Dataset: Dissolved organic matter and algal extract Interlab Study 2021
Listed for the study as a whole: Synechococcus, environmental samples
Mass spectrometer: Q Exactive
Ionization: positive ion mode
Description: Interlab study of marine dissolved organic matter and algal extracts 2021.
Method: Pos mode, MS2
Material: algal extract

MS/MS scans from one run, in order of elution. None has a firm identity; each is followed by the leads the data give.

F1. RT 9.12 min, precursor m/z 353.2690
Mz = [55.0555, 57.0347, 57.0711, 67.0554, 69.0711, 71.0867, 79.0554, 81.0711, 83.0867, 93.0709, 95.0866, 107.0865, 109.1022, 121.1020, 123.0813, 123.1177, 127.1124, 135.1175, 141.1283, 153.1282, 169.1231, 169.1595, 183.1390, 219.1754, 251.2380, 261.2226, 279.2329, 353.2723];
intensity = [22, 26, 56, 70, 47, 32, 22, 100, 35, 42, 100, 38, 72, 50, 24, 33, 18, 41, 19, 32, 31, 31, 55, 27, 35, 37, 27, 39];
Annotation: Fragments with one fitting formula: 153.1282 C10H17O+, 141.1283 C9H17O+, 127.1124 C8H15O+, 109.1022 C8H13+, 107.0865 C8H11+, 95.0866 C7H11+, 93.0709 C7H9+, 83.0867 C6H11+, 81.0711 C6H9+, 79.0554 C6H7+. No confident formula. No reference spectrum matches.

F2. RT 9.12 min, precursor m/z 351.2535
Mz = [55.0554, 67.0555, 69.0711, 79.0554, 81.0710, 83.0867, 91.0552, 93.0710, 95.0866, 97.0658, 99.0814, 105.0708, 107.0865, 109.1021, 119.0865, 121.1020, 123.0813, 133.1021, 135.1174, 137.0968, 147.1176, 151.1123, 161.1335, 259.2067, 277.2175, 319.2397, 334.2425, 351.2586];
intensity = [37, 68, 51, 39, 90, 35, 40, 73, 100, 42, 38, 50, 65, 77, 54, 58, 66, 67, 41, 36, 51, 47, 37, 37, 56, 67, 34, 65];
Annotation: Fragments with one fitting formula: 161.1335 C12H17+, 147.1176 C11H15+, 119.0865 C9H11+, 109.1021 C8H13+, 107.0865 C8H11+, 105.0708 C8H9+, 99.0814 C6H11O+, 97.0658 C6H9O+, 95.0866 C7H11+, 93.0710 C7H9+, 91.0552 C7H7+, 83.0867 C6H11+, 81.0710 C6H9+, 79.0554 C6H7+. Often a marker: 91.0552 (benzyl or tropylium); isomers are possible. No confident formula. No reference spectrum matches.

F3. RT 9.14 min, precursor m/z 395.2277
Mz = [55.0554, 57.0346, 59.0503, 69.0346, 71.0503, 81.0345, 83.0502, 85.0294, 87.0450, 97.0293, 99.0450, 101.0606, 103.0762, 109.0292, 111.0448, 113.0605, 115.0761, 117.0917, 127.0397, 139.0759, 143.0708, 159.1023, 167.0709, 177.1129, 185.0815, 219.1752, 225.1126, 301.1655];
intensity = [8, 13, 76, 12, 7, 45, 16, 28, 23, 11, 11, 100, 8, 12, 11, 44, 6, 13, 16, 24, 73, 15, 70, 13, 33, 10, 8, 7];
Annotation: Best ion formula, uncertain: C18H35O9+.
Annotated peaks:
301.1655: C15H25O6+ (loss of C3H10O3)
219.1752: C15H23O+
185.0815: C9H13O4+
177.1129: C8H17O4+
167.0709: C9H11O3+
159.1023: C8H15O3+
143.0708: C7H11O3+
139.0759: C8H11O2+
127.0397: C6H7O3+
117.0917: C6H13O2+
115.0761: C6H11O2+
113.0605: C6H9O2+
111.0448: C6H7O2+
109.0292: C6H5O2+
103.0762: C5H11O2+
101.0606: C5H9O2+
99.0450: C5H7O2+
97.0293: C5H5O2+
87.0450: C4H7O2+
85.0294: C4H5O2+
83.0502: C5H7O+
81.0345: C5H5O+
71.0503: C4H7O+
69.0346: C4H5O+
59.0503: C3H7O+
57.0346: C3H5O+
55.0554: C4H7+

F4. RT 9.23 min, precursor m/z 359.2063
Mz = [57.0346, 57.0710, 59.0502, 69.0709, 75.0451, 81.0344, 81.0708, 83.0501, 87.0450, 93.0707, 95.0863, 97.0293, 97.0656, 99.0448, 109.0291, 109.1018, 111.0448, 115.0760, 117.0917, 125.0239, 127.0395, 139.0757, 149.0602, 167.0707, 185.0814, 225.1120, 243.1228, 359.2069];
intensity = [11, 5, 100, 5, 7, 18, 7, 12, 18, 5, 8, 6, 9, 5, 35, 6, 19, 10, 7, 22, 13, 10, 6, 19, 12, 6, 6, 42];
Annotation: C18H31O7+; most likely C18H30O7 as [M+H]+. No structure assigned.
Annotated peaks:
359.2069: C18H31O7+ precursor
185.0814: C9H13O4+
167.0707: C9H11O3+
149.0602: C9H9O2+
139.0757: C8H11O2+
127.0395: C6H7O3+
125.0239: C6H5O3+
117.0917: C6H13O2+
115.0760: C6H11O2+
111.0448: C6H7O2+
109.1018: C8H13+
109.0291: C6H5O2+
99.0448: C5H7O2+
97.0656: C6H9O+
97.0293: C5H5O2+
95.0863: C7H11+
93.0707: C7H9+
87.0450: C4H7O2+
83.0501: C5H7O+
81.0708: C6H9+
81.0344: C5H5O+
75.0451: C3H7O2+
69.0709: C5H9+
59.0502: C3H7O+
57.0710: C4H9+
57.0346: C3H5O+

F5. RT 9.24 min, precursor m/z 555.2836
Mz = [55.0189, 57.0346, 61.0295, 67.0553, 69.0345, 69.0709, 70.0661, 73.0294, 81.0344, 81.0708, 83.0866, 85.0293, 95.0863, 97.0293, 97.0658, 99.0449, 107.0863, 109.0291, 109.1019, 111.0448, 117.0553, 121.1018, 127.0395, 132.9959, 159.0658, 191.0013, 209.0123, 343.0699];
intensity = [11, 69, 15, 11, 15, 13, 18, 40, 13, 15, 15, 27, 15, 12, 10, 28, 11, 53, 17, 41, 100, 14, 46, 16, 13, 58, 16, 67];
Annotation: Fragments with one fitting formula: 127.0395 C6H7O3+, 117.0553 C5H9O3+, 111.0448 C6H7O2+, 109.1019 C8H13+, 109.0291 C6H5O2+, 107.0863 C8H11+, 99.0449 C5H7O2+, 97.0658 C6H9O+, 97.0293 C5H5O2+, 95.0863 C7H11+, 85.0293 C4H5O2+, 83.0866 C6H11+, 81.0708 C6H9+, 81.0344 C5H5O+, 73.0294 C3H5O2+, 70.0661 C4H8N+, 69.0709 C5H9+, 69.0345 C4H5O+, 67.0553 C5H7+. Often a marker: 70.0661 (proline immonium); isomers are possible. No confident formula. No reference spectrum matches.

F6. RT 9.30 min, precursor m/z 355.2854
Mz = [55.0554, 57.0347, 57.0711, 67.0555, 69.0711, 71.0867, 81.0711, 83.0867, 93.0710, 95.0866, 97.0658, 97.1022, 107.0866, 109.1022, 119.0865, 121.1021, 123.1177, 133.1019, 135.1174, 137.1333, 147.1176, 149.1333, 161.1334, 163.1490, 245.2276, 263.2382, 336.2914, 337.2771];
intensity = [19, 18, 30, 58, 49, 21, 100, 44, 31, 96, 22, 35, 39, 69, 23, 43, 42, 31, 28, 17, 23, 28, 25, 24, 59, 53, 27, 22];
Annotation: C21H39O4+; most likely C21H38O4 as [M+H]+. No structure assigned.
Annotated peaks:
337.2771: C21H37O3+ (loss of H2O)
263.2382: C18H31O+ (loss of C3H8O3)
245.2276: C18H29+
163.1490: C12H19+
161.1334: C12H17+
149.1333: C11H17+
147.1176: C11H15+
137.1333: C10H17+
119.0865: C9H11+
109.1022: C8H13+
107.0866: C8H11+
97.1022: C7H13+
97.0658: C6H9O+
95.0866: C7H11+
93.0710: C7H9+
83.0867: C6H11+
81.0711: C6H9+
71.0867: C5H11+
69.0711: C5H9+
67.0555: C5H7+
57.0711: C4H9+
57.0347: C3H5O+
55.0554: C4H7+

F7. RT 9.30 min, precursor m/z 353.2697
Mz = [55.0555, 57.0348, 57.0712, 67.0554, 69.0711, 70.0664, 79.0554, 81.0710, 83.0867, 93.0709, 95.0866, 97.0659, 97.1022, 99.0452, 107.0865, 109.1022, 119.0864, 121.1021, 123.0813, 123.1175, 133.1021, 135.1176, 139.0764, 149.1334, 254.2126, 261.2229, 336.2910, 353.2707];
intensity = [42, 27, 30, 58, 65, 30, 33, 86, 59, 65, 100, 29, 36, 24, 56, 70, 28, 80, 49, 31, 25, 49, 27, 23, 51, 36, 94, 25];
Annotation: Fragments with one fitting formula: 149.1334 C11H17+, 119.0864 C9H11+, 109.1022 C8H13+, 107.0865 C8H11+, 99.0452 C5H7O2+, 97.1022 C7H13+, 97.0659 C6H9O+, 95.0866 C7H11+, 93.0709 C7H9+, 83.0867 C6H11+, 81.0710 C6H9+, 79.0554 C6H7+. No confident formula. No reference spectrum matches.

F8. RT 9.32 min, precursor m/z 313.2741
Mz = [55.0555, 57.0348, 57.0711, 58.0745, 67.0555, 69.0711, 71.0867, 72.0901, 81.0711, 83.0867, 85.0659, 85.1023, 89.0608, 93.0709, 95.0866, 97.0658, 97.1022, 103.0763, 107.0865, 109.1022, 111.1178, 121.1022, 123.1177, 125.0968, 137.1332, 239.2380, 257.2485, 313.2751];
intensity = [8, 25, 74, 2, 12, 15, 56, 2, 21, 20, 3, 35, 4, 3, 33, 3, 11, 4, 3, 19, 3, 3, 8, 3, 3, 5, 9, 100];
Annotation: Probably MG 16:0, C19H38O4, as [M+H-H2O]+.
Annotated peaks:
313.2751: C19H37O3+ precursor
257.2485: C16H33O2+ (loss of C3H4O)
239.2380: C16H31O+ (loss of C3H6O2)
137.1332: C10H17+
109.1022: C8H13+
107.0865: C8H11+
103.0763: C5H11O2+
97.1022: C7H13+
95.0866: C7H11+
93.0709: C7H9+
85.1023: C6H13+
85.0659: C5H9O+
83.0867: C6H11+
81.0711: C6H9+
71.0867: C5H11+
69.0711: C5H9+
67.0555: C5H7+
57.0711: C4H9+
57.0348: C3H5O+
55.0555: C4H7+

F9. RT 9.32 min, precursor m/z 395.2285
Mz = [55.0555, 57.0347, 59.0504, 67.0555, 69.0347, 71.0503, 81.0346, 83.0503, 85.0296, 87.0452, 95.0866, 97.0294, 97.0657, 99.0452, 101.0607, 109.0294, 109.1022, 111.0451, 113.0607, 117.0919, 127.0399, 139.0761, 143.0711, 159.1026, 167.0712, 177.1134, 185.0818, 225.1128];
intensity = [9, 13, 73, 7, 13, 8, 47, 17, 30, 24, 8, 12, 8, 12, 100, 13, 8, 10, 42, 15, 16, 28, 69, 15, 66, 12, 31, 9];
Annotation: Best ion formula, uncertain: C18H35O9+.
Annotated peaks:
185.0818: C9H13O4+
177.1134: C8H17O4+
167.0712: C9H11O3+
159.1026: C8H15O3+
143.0711: C7H11O3+
139.0761: C8H11O2+
127.0399: C6H7O3+
117.0919: C6H13O2+
113.0607: C6H9O2+
111.0451: C6H7O2+
109.1022: C8H13+
109.0294: C6H5O2+
101.0607: C5H9O2+
99.0452: C5H7O2+
97.0657: C6H9O+
97.0294: C5H5O2+
95.0866: C7H11+
87.0452: C4H7O2+
85.0296: C4H5O2+
83.0503: C5H7O+
81.0346: C5H5O+
71.0503: C4H7O+
69.0347: C4H5O+
67.0555: C5H7+
59.0504: C3H7O+
57.0347: C3H5O+
55.0555: C4H7+

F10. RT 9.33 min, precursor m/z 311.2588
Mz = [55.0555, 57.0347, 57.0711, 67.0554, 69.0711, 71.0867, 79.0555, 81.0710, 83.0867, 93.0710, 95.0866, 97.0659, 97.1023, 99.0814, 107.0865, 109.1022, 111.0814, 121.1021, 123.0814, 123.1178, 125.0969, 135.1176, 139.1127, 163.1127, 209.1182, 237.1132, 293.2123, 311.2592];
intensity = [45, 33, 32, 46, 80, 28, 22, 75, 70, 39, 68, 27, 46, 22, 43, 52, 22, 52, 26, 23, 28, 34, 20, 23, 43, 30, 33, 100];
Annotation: Tentatively the lipid MG 16:1 (C19H36O4, [M+H-H2O]+).
Annotated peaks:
311.2592: C19H35O3+ precursor
163.1127: C11H15O+
139.1127: C9H15O+
111.0814: C7H11O+
109.1022: C8H13+
107.0865: C8H11+
99.0814: C6H11O+
97.1023: C7H13+
97.0659: C6H9O+
95.0866: C7H11+
93.0710: C7H9+
83.0867: C6H11+
81.0710: C6H9+
79.0555: C6H7+
71.0867: C5H11+
69.0711: C5H9+
67.0554: C5H7+
57.0711: C4H9+
57.0347: C3H5O+
55.0555: C4H7+

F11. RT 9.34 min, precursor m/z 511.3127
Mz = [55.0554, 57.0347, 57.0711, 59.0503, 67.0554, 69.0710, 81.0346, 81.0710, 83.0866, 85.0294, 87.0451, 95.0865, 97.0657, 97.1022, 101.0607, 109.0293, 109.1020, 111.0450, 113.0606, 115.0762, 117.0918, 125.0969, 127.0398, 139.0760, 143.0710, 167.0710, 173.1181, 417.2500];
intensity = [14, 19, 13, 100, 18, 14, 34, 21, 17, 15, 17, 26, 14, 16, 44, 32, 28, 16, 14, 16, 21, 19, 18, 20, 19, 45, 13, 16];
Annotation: Best ion formula, uncertain: C24H47O11+.
Annotated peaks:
417.2500: C21H37O8+ (loss of C3H10O3)
173.1181: C9H17O3+
167.0710: C9H11O3+
143.0710: C7H11O3+
139.0760: C8H11O2+
127.0398: C6H7O3+
117.0918: C6H13O2+
115.0762: C6H11O2+
113.0606: C6H9O2+
111.0450: C6H7O2+
109.1020: C8H13+
109.0293: C6H5O2+
101.0607: C5H9O2+
97.1022: C7H13+
97.0657: C6H9O+
95.0865: C7H11+
87.0451: C4H7O2+
85.0294: C4H5O2+
83.0866: C6H11+
81.0710: C6H9+
81.0346: C5H5O+
69.0710: C5H9+
67.0554: C5H7+
59.0503: C3H7O+
57.0711: C4H9+
57.0347: C3H5O+
55.0554: C4H7+

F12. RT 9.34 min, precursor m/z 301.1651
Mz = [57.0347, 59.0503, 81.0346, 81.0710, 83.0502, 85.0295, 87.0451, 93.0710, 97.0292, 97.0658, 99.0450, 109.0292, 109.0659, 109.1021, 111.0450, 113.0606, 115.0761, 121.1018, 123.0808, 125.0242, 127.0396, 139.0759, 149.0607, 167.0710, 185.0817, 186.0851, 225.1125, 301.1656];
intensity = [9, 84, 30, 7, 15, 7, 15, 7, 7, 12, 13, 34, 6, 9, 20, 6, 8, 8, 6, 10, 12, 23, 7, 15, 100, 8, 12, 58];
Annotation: C15H25O6+; most likely C15H24O6 as [M+H]+. No structure assigned.
Chance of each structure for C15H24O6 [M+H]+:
14% CC1(C)OC2C3OC(C)(C)OC3C3OC(C)(C)OC3C2O1
4% C=CCOCC1OC2OC(C)(C)OC2C2OC(C)(C)OC12
82% none of these
Annotated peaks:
301.1656: C15H25O6+ precursor
185.0817: C9H13O4+
167.0710: C9H11O3+
149.0607: C9H9O2+
139.0759: C8H11O2+
127.0396: C6H7O3+
125.0242: C6H5O3+
115.0761: C6H11O2+
113.0606: C6H9O2+
111.0450: C6H7O2+
109.1021: C8H13+
109.0659: C7H9O+
109.0292: C6H5O2+
99.0450: C5H7O2+
97.0658: C6H9O+
97.0292: C5H5O2+
93.0710: C7H9+
87.0451: C4H7O2+
85.0295: C4H5O2+
83.0502: C5H7O+
81.0710: C6H9+
81.0346: C5H5O+
59.0503: C3H7O+
57.0347: C3H5O+

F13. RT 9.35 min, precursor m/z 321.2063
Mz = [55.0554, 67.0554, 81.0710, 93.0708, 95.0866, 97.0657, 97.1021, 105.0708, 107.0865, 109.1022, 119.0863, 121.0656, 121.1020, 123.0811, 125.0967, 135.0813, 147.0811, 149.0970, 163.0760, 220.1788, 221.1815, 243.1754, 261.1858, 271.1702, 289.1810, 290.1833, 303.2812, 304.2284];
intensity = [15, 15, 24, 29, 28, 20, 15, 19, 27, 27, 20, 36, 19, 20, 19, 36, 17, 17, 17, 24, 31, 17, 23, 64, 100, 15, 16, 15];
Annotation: C19H29O4+; most likely C19H28O4 as [M+H]+. No structure assigned.
Chance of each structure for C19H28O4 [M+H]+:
17% CCC1=C(C=CC(=O)CCCCCCCC(=O)OC)CCC1=O
83% none of these
Annotated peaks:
289.1810: C18H25O3+ (loss of CH4O)
271.1702: C18H23O2+ (loss of CH6O2)
261.1858: C17H25O2+ (loss of C2H4O2)
243.1754: C17H23O+ (loss of C2H6O3)
163.0760: C10H11O2+
149.0970: C10H13O+
147.0811: C10H11O+
135.0813: C9H11O+
121.0656: C8H9O+
119.0863: C9H11+
109.1022: C8H13+
107.0865: C8H11+
105.0708: C8H9+
97.1021: C7H13+
97.0657: C6H9O+
95.0866: C7H11+
93.0708: C7H9+
81.0710: C6H9+
67.0554: C5H7+
55.0554: C4H7+

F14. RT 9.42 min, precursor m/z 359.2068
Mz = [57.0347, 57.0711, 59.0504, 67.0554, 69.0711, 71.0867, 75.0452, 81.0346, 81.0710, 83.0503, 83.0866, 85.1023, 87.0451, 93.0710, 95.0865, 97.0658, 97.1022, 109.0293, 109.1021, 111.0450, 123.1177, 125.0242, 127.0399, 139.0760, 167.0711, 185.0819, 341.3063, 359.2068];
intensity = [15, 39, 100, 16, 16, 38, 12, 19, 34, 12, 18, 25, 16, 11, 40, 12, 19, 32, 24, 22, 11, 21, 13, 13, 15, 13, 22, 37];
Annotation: C18H31O7+; most likely C18H30O7 as [M+H]+. No structure assigned.
Annotated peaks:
359.2068: C18H31O7+ precursor
185.0819: C9H13O4+
167.0711: C9H11O3+
139.0760: C8H11O2+
127.0399: C6H7O3+
125.0242: C6H5O3+
111.0450: C6H7O2+
109.1021: C8H13+
109.0293: C6H5O2+
97.1022: C7H13+
97.0658: C6H9O+
95.0865: C7H11+
93.0710: C7H9+
87.0451: C4H7O2+
85.1023: C6H13+
83.0866: C6H11+
83.0503: C5H7O+
81.0710: C6H9+
81.0346: C5H5O+
75.0452: C3H7O2+
71.0867: C5H11+
69.0711: C5H9+
67.0554: C5H7+
59.0504: C3H7O+
57.0711: C4H9+
57.0347: C3H5O+

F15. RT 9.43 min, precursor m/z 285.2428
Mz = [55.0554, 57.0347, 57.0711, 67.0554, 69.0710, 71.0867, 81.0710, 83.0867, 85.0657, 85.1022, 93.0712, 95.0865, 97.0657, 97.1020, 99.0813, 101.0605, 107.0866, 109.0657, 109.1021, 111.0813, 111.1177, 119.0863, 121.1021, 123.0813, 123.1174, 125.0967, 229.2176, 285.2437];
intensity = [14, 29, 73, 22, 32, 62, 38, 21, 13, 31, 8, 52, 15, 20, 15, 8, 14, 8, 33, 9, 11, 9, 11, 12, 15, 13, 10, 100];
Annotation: Tentatively the lipid MG 14:0 (C17H34O4, [M+H-H2O]+).
Annotated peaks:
285.2437: C17H33O3+ precursor
229.2176: C14H29O2+ (loss of C3H4O)
119.0863: C9H11+
111.1177: C8H15+
111.0813: C7H11O+
109.1021: C8H13+
109.0657: C7H9O+
107.0866: C8H11+
101.0605: C5H9O2+
99.0813: C6H11O+
97.1020: C7H13+
97.0657: C6H9O+
95.0865: C7H11+
93.0712: C7H9+
85.1022: C6H13+
85.0657: C5H9O+
83.0867: C6H11+
81.0710: C6H9+
71.0867: C5H11+
69.0710: C5H9+
67.0554: C5H7+
57.0711: C4H9+
57.0347: C3H5O+
55.0554: C4H7+

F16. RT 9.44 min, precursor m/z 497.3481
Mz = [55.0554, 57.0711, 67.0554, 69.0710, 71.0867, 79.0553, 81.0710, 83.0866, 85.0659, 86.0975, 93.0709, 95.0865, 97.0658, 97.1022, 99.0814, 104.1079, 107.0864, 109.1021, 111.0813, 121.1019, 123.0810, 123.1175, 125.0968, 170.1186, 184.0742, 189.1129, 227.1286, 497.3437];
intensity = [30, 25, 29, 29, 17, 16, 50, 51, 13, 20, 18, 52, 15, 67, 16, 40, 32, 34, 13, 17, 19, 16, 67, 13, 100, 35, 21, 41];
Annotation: Fragments with one fitting formula: 170.1186 C9H16NO2+, 111.0813 C7H11O+, 109.1021 C8H13+, 107.0864 C8H11+, 104.1079 C5H14NO+, 99.0814 C6H11O+, 97.1022 C7H13+, 97.0658 C6H9O+, 95.0865 C7H11+, 93.0709 C7H9+, 86.0975 C5H12N+, 85.0659 C5H9O+, 83.0866 C6H11+, 81.0710 C6H9+, 79.0553 C6H7+, 69.0710 C5H9+. Often a marker: 104.1079 (choline); isomers are possible. No confident formula. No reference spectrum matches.

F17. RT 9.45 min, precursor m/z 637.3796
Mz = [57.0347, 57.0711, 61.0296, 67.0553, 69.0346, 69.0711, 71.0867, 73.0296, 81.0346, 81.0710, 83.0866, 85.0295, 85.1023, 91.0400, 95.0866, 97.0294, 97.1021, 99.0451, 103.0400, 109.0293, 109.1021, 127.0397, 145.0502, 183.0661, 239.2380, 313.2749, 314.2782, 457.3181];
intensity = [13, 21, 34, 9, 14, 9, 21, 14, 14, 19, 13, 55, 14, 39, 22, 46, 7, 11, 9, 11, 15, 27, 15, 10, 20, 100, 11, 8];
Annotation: Best ion formula, uncertain: C31H57O13+.
Annotated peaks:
457.3181: C25H45O7+
313.2749: C19H37O3+
239.2380: C16H31O+
183.0661: C9H11O4+
145.0502: C6H9O4+
127.0397: C6H7O3+
109.1021: C8H13+
109.0293: C6H5O2+
103.0400: C4H7O3+
99.0451: C5H7O2+
97.1021: C7H13+
97.0294: C5H5O2+
95.0866: C7H11+
91.0400: C3H7O3+
85.1023: C6H13+
85.0295: C4H5O2+
83.0866: C6H11+
81.0710: C6H9+
81.0346: C5H5O+
73.0296: C3H5O2+
71.0867: C5H11+
69.0711: C5H9+
69.0346: C4H5O+
67.0553: C5H7+
61.0296: C2H5O2+
57.0711: C4H9+
57.0347: C3H5O+

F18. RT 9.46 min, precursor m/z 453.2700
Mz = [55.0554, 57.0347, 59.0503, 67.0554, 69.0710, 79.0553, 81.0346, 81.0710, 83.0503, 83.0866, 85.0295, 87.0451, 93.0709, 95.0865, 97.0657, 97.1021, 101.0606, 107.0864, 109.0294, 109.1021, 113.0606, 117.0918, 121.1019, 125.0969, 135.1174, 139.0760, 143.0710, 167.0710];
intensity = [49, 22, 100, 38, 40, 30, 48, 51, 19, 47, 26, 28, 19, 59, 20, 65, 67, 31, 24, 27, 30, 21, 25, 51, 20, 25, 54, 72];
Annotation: Best ion formula, uncertain: C21H41O10+. This scan alone may not settle the call.
Annotated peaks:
167.0710: C9H11O3+
143.0710: C7H11O3+
139.0760: C8H11O2+
117.0918: C6H13O2+
113.0606: C6H9O2+
109.1021: C8H13+
109.0294: C6H5O2+
107.0864: C8H11+
101.0606: C5H9O2+
97.1021: C7H13+
97.0657: C6H9O+
95.0865: C7H11+
93.0709: C7H9+
87.0451: C4H7O2+
85.0295: C4H5O2+
83.0866: C6H11+
83.0503: C5H7O+
81.0710: C6H9+
81.0346: C5H5O+
79.0553: C6H7+
69.0710: C5H9+
67.0554: C5H7+
59.0503: C3H7O+
57.0347: C3H5O+
55.0554: C4H7+

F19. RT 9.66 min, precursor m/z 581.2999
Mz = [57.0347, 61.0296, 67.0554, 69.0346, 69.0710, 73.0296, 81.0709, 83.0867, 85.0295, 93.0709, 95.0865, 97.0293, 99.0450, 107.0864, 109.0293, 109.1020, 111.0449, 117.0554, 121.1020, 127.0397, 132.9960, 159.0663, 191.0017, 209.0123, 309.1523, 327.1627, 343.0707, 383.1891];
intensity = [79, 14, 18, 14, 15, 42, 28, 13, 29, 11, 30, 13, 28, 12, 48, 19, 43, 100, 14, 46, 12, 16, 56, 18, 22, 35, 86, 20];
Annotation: Fragments with one fitting formula: 159.0663 C7H11O4+, 127.0397 C6H7O3+, 117.0554 C5H9O3+, 111.0449 C6H7O2+, 109.1020 C8H13+, 109.0293 C6H5O2+, 107.0864 C8H11+, 99.0450 C5H7O2+, 97.0293 C5H5O2+, 95.0865 C7H11+, 93.0709 C7H9+, 85.0295 C4H5O2+, 83.0867 C6H11+, 81.0709 C6H9+, 73.0296 C3H5O2+, 69.0710 C5H9+, 69.0346 C4H5O+, 67.0554 C5H7+. No confident formula. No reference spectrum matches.
